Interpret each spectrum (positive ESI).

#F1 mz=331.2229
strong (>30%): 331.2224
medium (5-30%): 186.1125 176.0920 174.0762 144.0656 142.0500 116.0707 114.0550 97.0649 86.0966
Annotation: Small ions: 174.0762 C7H12NO4+, 144.0656 C6H10NO3+, 142.0500 C6H8NO3+, 116.0707 C5H10NO2+, 114.0550 C5H8NO2+, 97.0649 C6H9O+, 86.0966 C5H12N+. Commonly read as 86.0966 (leucine or isoleucine immonium), though other structures fit. No formula scored well. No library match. RT = 4.3 min

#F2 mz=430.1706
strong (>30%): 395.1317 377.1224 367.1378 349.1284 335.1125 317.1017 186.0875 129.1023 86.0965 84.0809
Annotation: The ion is C19H28NO10+. This scan alone may not settle the call. RT = 4.4 min.
Fragment ions: 317.1017 C17H17O6+ (loss of C2H11NO4); 335.1125 C17H19O7+ (loss of C2H9NO3); 349.1284 C18H21O7+ (loss of CH7NO3); 377.1224 C19H21O8+ (loss of 2 H2O + NH3)

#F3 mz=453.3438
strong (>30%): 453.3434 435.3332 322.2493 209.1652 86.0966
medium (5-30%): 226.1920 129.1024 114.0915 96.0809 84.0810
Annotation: Tentative composition C24H45N4O4+. This scan alone may not settle the call. RT = 4.4 min.
Fragment ions: 84.0810 C5H10N+; 86.0966 C5H12N+; 96.0809 C6H10N+; 114.0915 C6H12NO+; 129.1024 C6H13N2O+; 209.1652 C12H21N2O+; 226.1920 C12H24N3O+; 322.2493 C18H32N3O2+ (loss of C6H13NO2); 435.3332 C24H43N4O3+ (loss of H2O); 453.3434 C24H45N4O4+ (precursor)

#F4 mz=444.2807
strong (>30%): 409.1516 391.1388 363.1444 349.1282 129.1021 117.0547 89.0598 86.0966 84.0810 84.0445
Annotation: Tentative composition C19H42NO10+. Some main peaks are unassigned, so the spectrum may be mixed. RT = 4.4 min

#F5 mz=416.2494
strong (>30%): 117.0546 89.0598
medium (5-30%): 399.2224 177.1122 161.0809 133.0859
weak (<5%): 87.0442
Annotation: [M+NH4]+ of C17H34O10; a weak lead is COC(=O)COCCOCCOCCOCCOCCOCCOCCO or something close to it. Class: Carboxylic acids and derivatives. RT = 4.3 min.
Candidates for C17H34O10 [M+NH4]+, with the chance of each: COC(=O)COCCOCCOCCOCCOCCOCCOCCO: 38%; not listed: 62%
Fragment ions: 89.0598 C4H9O2+; 117.0546 C5H9O3+; 133.0859 C6H13O3+; 161.0809 C7H13O4+; 177.1122 C8H17O4+; 399.2224 C17H35O10+ (loss of NH3)

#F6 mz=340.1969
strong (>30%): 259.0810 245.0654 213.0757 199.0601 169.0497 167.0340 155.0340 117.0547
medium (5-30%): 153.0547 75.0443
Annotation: Tentative composition C14H30NO8+. This scan alone may not settle the call. RT = 4.4 min

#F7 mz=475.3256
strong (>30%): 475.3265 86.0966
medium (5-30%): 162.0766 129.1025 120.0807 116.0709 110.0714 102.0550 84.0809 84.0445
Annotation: Tentative composition C24H44N4NaO4+. This ion alone may not settle the call. RT = 4.4 min.
Fragment ions: 84.0445 C4H6NO+; 84.0809 C5H10N+; 86.0966 C5H12N+; 102.0550 C4H8NO2+; 110.0714 C5H8N3+; 116.0709 C5H10NO2+; 120.0807 C8H10N+; 129.1025 C6H13N2O+; 162.0766 C6H12NO4+; 475.3265 C24H44N4NaO4+ (precursor)

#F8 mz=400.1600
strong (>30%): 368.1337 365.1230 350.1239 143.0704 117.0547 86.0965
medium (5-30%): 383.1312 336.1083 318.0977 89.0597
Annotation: Tentative composition C18H26NO9+. RT = 4.3 min.
Fragment ions: 89.0597 C4H9O2+; 117.0547 C5H9O3+; 143.0704 C7H11O3+; 318.0977 C16H16NO6+ (loss of C2H10O3); 336.1083 C16H18NO7+ (loss of C2H8O2); 350.1239 C17H20NO7+ (loss of CH6O2); 365.1230 C18H21O8+ (loss of H2O + NH3); 368.1337 C17H22NO8+ (loss of CH4O)

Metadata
Source given for the study: environmental samples
Instrument: Q Exactive
Extract: solid-phase extraction (PPL)
Setting: coral reef, Moorea
Material: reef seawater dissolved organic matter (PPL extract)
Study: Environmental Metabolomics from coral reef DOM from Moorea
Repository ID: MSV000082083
